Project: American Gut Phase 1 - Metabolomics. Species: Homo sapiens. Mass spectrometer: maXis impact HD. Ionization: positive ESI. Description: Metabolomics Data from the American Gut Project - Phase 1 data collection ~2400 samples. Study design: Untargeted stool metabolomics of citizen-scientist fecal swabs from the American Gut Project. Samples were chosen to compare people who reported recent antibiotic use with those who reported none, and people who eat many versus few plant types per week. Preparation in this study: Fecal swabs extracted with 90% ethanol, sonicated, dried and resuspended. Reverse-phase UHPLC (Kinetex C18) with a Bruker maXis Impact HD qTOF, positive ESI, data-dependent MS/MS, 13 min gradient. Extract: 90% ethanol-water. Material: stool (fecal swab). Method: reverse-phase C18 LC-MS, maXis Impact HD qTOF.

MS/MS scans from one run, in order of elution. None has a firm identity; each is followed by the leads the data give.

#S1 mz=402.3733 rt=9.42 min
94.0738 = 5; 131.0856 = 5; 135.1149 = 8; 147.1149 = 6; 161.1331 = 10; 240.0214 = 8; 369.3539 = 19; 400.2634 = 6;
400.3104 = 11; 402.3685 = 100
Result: Low-mass fragments fit 161.1331 C12H17+, 131.0856 C10H11+.

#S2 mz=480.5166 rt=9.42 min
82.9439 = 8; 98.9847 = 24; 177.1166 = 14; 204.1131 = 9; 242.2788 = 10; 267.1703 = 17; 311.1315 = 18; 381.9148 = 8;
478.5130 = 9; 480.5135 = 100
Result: Tentative composition C32H66NO+. This scan alone may not settle the call.

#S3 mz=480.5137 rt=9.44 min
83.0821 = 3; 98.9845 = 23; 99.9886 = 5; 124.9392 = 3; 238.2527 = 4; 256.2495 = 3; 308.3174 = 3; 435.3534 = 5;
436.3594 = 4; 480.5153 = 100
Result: Tentative composition C32H66NO+. This scan alone may not settle the call.

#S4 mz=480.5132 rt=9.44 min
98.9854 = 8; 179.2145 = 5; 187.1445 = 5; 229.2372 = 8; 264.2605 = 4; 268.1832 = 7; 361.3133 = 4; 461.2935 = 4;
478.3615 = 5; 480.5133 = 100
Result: Tentative composition C32H66NO+. This scan alone may not settle the call.

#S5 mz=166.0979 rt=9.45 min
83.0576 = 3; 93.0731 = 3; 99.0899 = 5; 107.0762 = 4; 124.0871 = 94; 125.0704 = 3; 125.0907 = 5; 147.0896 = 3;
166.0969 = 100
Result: Likely formula C8H11N3O ([M+H]+, ion C8H12N3O+). This scan alone may not settle the call.
Candidates for C8H11N3O [M+H]+, with the chance of each: N-(4,6-dimethylpyrimidin-2-yl)acetamide, CC(=O)Nc1nc(C)cc(C)n1 (12%) | something else (88%)
Annotated peaks: 124.0871: C6H10N3+ | 166.0969: C8H12N3O+ precursor

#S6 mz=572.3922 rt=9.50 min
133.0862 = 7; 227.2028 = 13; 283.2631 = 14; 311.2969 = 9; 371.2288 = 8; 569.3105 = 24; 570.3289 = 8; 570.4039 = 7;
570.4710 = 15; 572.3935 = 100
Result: Not annotated.

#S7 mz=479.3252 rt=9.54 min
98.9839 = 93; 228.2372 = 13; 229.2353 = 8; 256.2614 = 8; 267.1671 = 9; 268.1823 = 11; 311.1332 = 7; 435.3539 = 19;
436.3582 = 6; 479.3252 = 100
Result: Tentative composition C28H44N2NaO3+. This ion alone may not settle the call.
Annotated peaks: 267.1671: C12H24N2NaO3+ | 268.1823: C19H24O+• | 479.3252: C28H44N2NaO3+ precursor

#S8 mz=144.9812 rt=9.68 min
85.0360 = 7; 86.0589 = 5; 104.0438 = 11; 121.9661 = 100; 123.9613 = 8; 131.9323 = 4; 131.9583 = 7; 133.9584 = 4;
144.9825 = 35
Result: Reads as inorganic or metal-containing ion.

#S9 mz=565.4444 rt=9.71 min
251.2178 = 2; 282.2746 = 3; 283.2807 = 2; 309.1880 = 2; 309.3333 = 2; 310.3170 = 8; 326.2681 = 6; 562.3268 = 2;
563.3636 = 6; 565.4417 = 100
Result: Tentative composition C32H62NaO6+. This ion alone may not settle the call.

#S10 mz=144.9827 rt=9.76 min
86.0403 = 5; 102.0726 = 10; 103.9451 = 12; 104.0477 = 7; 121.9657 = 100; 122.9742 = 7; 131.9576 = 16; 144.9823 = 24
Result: Tentative composition C5H2N2NaS+. This scan alone may not settle the call. Some main peaks are unassigned, so the spectrum may be mixed.

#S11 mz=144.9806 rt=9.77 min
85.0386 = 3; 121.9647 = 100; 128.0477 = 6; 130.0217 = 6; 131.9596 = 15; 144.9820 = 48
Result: Tentative composition C2H7ClO3P+. This scan alone may not settle the call. Some main peaks are unassigned, so the spectrum may be mixed.

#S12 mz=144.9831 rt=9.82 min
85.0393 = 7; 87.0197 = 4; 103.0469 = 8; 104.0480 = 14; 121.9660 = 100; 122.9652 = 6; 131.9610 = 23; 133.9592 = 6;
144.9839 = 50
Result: Reads as inorganic or metal-containing ion.

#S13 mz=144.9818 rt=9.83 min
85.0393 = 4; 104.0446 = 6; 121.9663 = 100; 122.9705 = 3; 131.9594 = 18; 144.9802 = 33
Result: Reads as inorganic or metal-containing ion.

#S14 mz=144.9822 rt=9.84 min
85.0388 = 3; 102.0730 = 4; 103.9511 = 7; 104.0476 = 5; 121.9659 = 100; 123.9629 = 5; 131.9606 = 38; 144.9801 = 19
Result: Reads as inorganic or metal-containing ion.

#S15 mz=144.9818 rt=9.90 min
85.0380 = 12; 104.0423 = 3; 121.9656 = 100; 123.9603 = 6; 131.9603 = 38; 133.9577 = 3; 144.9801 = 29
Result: Reads as inorganic or metal-containing ion.
